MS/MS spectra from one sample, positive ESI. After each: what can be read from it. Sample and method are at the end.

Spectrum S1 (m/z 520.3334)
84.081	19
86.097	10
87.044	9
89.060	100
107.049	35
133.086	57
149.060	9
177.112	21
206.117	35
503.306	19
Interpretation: Tentative composition C22H50NO12+. (p = 0.89). Retention 4.1 min.
Peak assignments: 503.306: C22H47O12+ (NH3 lost); 206.117: C12H16NO2+; 177.112: C8H17O4+; 149.060: C9H9O2+; 133.086: C6H13O3+; 107.049: C7H7O+; 89.060: C4H9O2+; 87.044: C4H7O2+

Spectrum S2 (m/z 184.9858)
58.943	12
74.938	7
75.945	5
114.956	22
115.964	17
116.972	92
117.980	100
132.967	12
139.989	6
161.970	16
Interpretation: Likely inorganic or metal-containing ion. (p = 0.80). Retention 5.2 min.

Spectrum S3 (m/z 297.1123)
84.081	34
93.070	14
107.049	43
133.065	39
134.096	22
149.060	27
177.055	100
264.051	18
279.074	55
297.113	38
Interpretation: By mass alone: 134.096 C9H12N+, 107.049 C7H7O+, 93.070 C7H9+, 84.081 C5H10N+. Possible markers: 84.081 (lysine or pipecolate immonium). No confident formula. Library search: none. Retention 4.2 min.

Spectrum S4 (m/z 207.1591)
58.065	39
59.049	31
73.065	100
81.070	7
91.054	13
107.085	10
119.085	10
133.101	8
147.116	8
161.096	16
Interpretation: Tentative composition C10H23O4+. This spectrum alone may not be enough to confirm it. (p = 0.84). Retention 4.6 min.
Peak assignments: 119.085: C9H11+ (CH12O4 lost); 107.085: C8H11+ (C2H12O4 lost); 91.054: C7H7+ (C3H16O4 lost); 81.070: C6H9+ (C4H14O4 lost); 73.065: C4H9O+ (C6H14O3 lost); 59.049: C3H7O+ (C7H16O3 lost)

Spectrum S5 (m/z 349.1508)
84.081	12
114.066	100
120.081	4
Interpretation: By mass alone: 114.066 C4H8N3O+, 84.081 C5H10N+. Formula candidates: C16H21N4O5+ (71% of fragment height). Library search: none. Retention 3.9 min.

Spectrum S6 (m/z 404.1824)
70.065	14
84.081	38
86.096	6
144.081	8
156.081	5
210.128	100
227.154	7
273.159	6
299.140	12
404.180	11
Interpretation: Formula candidates: C20H26N3O6+ (97% of fragment height). Top candidate: [M+H]+ of C20H25N3O6. Under C20H26N3O6+: main product ions: 299.140 C17H19N2O3+, 273.159 C16H21N2O2+, 227.154 C15H19N2+, 210.128 C15H16N+, 156.081 C11H10N+, 144.081 C10H10N+, 86.096 C5H12N+, 84.081 C5H10N+, 70.065 C4H8N+. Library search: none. Retention 4.1 min.

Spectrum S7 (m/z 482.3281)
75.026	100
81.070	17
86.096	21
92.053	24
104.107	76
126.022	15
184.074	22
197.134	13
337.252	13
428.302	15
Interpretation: Tentatively CSCCNC1CCC2(C)C(C1)CC(O)C1C2CC(O)C2(C)C(C(C)CCC(=O)O)CCC12 or a related isomer (C27H47NO4S, [M+H]+). (p = 0.66). Retention 5.7 min.
Peak assignments: 337.252: C24H33O+ (C3H15NO3S lost); 184.074: C9H12O4+•; 126.022: C2H8NO3S+; 104.107: C5H14NO+; 92.053: C3H10NS+; 86.096: C5H12N+; 81.070: C6H9+; 75.026: C3H7S+
Possible structures for C27H47NO4S [M+H]+ (probability): CSCCNC(=O)CCC(C)C1CCC2C3C(O)CC4CC(O)CCC4(C)C3CC(O)C12C, p=30%; CSCCNC(=O)CCC(C)C1CCC2C3C(O)C(O)C4CC(O)CCC4(C)C3CCC12C, p=26%; CSCCNC1CCC2(C)C(C1)CC(O)C1C2CC(O)C2(C)C(C(C)CCC(=O)O)CCC12, p=5%; other, p=39%

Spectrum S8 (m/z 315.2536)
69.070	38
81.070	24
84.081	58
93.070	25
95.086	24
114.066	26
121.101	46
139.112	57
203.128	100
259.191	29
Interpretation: Losses from the precursor: C4H8 to 259.191. By mass alone: 139.112 C9H15O+, 114.066 C4H8N3O+, 95.086 C7H11+, 93.070 C7H9+, 84.081 C5H10N+, 81.070 C6H9+, 69.070 C5H9+. Possible markers: 84.081 (lysine or pipecolate immonium). No confident formula. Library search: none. Retention 3.1 min.

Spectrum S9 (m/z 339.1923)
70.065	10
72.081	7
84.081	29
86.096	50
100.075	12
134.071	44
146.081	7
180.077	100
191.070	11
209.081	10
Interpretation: By mass alone: 146.081 C6H12NO3+, 134.071 C7H8N3+, 86.096 C5H12N+, 84.081 C5H10N+, 72.081 C4H10N+, 70.065 C4H8N+. Possible markers: 86.096 (leucine or isoleucine immonium), 84.081 (lysine or pipecolate immonium). No confident formula. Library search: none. Retention 3.5 min.

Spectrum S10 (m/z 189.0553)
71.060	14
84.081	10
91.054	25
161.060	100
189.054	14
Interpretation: Tentative composition C11H9O3+. (p = 0.55). Retention 3.6 min.
Peak assignments: 189.054: C11H9O3+ (precursor); 161.060: C10H9O2+ (CO lost); 91.054: C7H7+ (C4H2O3 lost)

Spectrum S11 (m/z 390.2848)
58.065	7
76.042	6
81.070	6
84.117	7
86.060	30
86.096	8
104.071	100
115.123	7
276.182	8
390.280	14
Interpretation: By mass alone: 104.071 C4H10NO2+, 86.096 C5H12N+, 86.060 C4H8NO+, 81.070 C6H9+, 58.065 C3H8N+. Formula candidates: C20H40NO6+ (69% of fragment height). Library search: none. Retention 4.8 min.

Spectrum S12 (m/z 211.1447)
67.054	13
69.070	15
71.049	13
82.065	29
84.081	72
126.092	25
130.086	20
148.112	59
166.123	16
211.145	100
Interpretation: The ion is C11H19N2O2+. This scan alone may not settle the call. (p = 0.93). Retention 3.7 min.
Peak assignments: 211.145: C11H19N2O2+ (precursor); 166.123: C10H16NO+ (CH3NO lost); 148.112: C10H14N+ (CH5NO2 lost); 130.086: C6H12NO2+ (C5H7N lost); 126.092: C7H12NO+ (C4H7NO lost); 84.081: C5H10N+ (C6H9NO2 lost); 82.065: C5H8N+ (C6H11NO2 lost); 71.049: C4H7O+ (C7H12N2O lost); 69.070: C5H9+ (C6H10N2O2 lost); 67.054: C5H7+ (C6H12N2O2 lost)
Possible structures for C11H18N2O2 [M+H]+ (probability): NC(CCCCNC1=CC=CC1)C(=O)O (in silico), p=9%; NC(CCCCN1C=CC=CC1)C(=O)O (in silico), p=5%; other, p=86%

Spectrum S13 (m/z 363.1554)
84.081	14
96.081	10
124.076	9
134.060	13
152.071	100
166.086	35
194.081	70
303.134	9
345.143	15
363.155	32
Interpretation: Likely formula C18H22N2O6 ([M+H]+, ion C18H23N2O6+). (p = 0.80). Retention 3.9 min.
Peak assignments: 363.155: C18H23N2O6+ (precursor); 345.143: C18H21N2O5+ (H2O lost); 303.134: C16H19N2O4+ (C2H4O2 lost); 194.081: C10H12NO3+ (C8H11NO3 lost); 166.086: C9H12NO2+ (C9H11NO4 lost); 152.071: C8H10NO2+; 134.060: C8H8NO+; 124.076: C7H10NO+; 96.081: C6H10N+; 84.081: C5H10N+

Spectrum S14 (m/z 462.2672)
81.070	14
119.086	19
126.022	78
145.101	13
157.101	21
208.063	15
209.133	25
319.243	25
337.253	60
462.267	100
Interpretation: Tentative composition C26H40NO4S+. (p = 0.64). Retention 6.4 min.
Peak assignments: 462.267: C26H40NO4S+ (precursor); 337.253: C24H33O+ (C2H7NO3S lost); 319.243: C24H31+ (C2H9NO4S lost); 209.133: C16H17+; 208.063: C7H14NO4S+; 157.101: C12H13+; 145.101: C11H13+; 126.022: C2H8NO3S+; 119.086: C9H11+; 81.070: C6H9+

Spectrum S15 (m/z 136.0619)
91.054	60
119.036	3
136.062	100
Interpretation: The ion is C5H6N5+. Retention 5.2 min.

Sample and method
Species: Mus musculus
Instrument: Q Exactive
Study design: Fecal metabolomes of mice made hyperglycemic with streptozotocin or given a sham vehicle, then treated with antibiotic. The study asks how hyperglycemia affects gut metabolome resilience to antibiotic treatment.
Material: feces
Method: Q Exactive
Strain: C57BL/6J
Data set: Hyperglycemic Gut Antibiotic Resilience
